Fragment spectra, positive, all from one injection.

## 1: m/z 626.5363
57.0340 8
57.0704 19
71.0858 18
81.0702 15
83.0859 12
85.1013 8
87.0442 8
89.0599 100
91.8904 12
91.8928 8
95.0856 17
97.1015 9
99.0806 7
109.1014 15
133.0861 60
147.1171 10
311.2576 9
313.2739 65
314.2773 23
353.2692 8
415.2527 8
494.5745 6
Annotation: Ion formula probably C37H72NO6+. It comes off at 6.3 min.
Assigned peaks: 57.0340: C3H5O+; 57.0704: C4H9+; 71.0858: C5H11+; 81.0702: C6H9+; 83.0859: C6H11+; 85.1013: C6H13+; 87.0442: C4H7O2+; 95.0856: C7H11+; 97.1015: C7H13+; 99.0806: C6H11O+; 109.1014: C8H13+; 147.1171: C11H15+; 311.2576: C19H35O3+; 313.2739: C19H37O3+; 353.2692: C21H37O4+

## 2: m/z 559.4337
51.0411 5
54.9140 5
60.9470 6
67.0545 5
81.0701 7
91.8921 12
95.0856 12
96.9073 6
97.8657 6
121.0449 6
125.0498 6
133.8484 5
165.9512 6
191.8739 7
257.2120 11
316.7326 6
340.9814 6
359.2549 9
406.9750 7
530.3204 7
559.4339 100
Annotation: Ion formula probably C33H60NaO5+. A better scan would help confirm this. It comes off at 6.3 min.

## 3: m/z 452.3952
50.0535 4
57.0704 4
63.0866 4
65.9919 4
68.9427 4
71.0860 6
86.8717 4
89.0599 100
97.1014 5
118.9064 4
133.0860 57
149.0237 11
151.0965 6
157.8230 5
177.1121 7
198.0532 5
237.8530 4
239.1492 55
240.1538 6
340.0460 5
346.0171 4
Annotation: Likely CCCCCCCCCCCCCCOCCOCCOCCOCCOCCO or a close isomer (C24H50O6, [M+NH4]+). Class: Organooxygen compounds. It comes off at 6.6 min.
Ranked candidates for C24H50O6 [M+NH4]+: 0.73 CCCCCCCCCCCCCCOCCOCCOCCOCCOCCO; 0.27 not listed
Assigned peaks: 71.0860: C5H11+; 97.1014: C7H13+; 151.0965: C6H15O4+; 239.1492: C10H23O6+

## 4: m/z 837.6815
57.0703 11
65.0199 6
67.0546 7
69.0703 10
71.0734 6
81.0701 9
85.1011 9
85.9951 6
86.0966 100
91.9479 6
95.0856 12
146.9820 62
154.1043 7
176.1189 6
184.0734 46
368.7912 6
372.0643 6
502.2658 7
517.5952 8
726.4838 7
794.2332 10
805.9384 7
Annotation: By mass alone: 95.0856 C7H11+, 86.0966 C5H12N+, 85.1011 C6H13+, 81.0701 C6H9+, 69.0703 C5H9+, 67.0546 C5H7+, 57.0703 C4H9+. No formula scored well. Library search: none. It comes off at 6.5 min.

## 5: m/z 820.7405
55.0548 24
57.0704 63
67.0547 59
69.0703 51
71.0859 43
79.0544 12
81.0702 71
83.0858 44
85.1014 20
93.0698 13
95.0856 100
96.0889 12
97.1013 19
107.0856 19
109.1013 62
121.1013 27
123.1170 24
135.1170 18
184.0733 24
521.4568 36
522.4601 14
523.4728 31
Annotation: Ion C51H98NO6+, likely [M+NH4]+ of C51H94O6; structure open. It comes off at 6.4 min.
Assigned peaks: 55.0548: C4H7+; 57.0704: C4H9+; 67.0547: C5H7+; 69.0703: C5H9+; 71.0859: C5H11+; 79.0544: C6H7+; 81.0702: C6H9+; 83.0858: C6H11+; 85.1014: C6H13+; 93.0698: C7H9+; 95.0856: C7H11+; 97.1013: C7H13+; 107.0856: C8H11+; 109.1013: C8H13+; 121.1013: C9H13+; 123.1170: C9H15+; 135.1170: C10H15+; 184.0733: C9H12O4+•; 521.4568: C33H61O4+; 523.4728: C33H63O4+

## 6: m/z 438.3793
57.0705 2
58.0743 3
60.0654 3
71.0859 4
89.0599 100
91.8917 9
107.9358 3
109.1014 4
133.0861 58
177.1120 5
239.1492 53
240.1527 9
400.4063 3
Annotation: Ion C23H52NO6+, likely [M+NH4]+ of C23H48O6; structure open. Class: Organooxygen compounds. It comes off at 6.2 min.
Ranked candidates for C23H48O6 [M+NH4]+: 0.13 2-[2-[2-[2-(2-tridecoxyethoxy)ethoxy]ethoxy]ethoxy]ethanol, CCCCCCCCCCCCCOCCOCCOCCOCCOCCO; 0.08 CCCCCCCCCCCC(C)OCCOCCOCCOCCOCCO (in silico); 0.03 CCCCCCCC(CCCCC)OCCOCCOCCOCCOCCO; 0.76 not listed
Assigned peaks: 239.1492: C10H23O6+ (C13H29N lost)

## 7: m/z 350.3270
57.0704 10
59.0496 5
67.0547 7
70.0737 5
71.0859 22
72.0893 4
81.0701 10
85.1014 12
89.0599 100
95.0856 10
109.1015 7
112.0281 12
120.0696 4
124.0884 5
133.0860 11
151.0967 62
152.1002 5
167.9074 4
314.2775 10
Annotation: Tentatively 2-[2-(2-tridecoxyethoxy)ethoxy]ethanol, CCCCCCCCCCCCCOCCOCCOCCO or a related isomer (C19H40O4, [M+NH4]+). Class: Organooxygen compounds. It comes off at 6.3 min.
Ranked candidates for C19H40O4 [M+NH4]+: 0.55 2-[2-(2-tridecoxyethoxy)ethoxy]ethanol, CCCCCCCCCCCCCOCCOCCOCCO; 0.07 2-[2-[2-(11-methyldodecoxy)ethoxy]ethoxy]ethanol, CC(C)CCCCCCCCCCOCCOCCOCCO; 0.38 not listed
Assigned peaks: 57.0704: C4H9+; 59.0496: C3H7O+; 67.0547: C5H7+; 71.0859: C5H11+; 81.0701: C6H9+; 85.1014: C6H13+; 95.0856: C7H11+; 109.1015: C8H13+; 151.0967: C6H15O4+ (C13H29N lost)

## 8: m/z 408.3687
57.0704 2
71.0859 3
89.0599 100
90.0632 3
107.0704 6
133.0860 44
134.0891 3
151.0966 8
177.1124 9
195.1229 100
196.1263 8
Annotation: Tentatively 2-[2-[2-(2-tetradecoxyethoxy)ethoxy]ethoxy]ethanol, CCCCCCCCCCCCCCOCCOCCOCCOCCO or a related isomer (C22H46O5, [M+NH4]+). Class: Organooxygen compounds. It comes off at 6.4 min.
Ranked candidates for C22H46O5 [M+NH4]+: 0.64 2-[2-[2-(2-tetradecoxyethoxy)ethoxy]ethoxy]ethanol, CCCCCCCCCCCCCCOCCOCCOCCOCCO; 0.36 not listed
Assigned peaks: 107.0704: C4H11O3+; 151.0966: C6H15O4+; 195.1229: C8H19O5+

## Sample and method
Source: Homo sapiens
Acquired on: Q Exactive
Run details: material: human milk
